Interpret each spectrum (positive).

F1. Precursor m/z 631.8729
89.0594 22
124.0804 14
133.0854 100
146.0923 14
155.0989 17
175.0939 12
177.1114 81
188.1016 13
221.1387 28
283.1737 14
Fragments with one fitting formula: 89.0594 C4H9O2+. Retention time: 4.7 min.

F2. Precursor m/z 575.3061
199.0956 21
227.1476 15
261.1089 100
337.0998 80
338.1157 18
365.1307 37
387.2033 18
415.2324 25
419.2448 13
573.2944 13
Ion formula probably C28H47O12+. The call may need more than this one scan. Some main peaks are unassigned, so the spectrum may be mixed. Retention time: 5.8 min.

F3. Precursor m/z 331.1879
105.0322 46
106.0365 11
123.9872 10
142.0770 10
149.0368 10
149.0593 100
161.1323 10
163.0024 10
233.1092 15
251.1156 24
Fragments with one fitting formula: 161.1323 C12H17+. Retention time: 6.0 min.

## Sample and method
Species: Homo sapiens
Instrument: maXis
Study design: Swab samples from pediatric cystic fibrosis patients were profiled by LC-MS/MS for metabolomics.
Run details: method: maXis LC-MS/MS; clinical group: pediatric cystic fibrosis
Data set: Pediatric CF samples
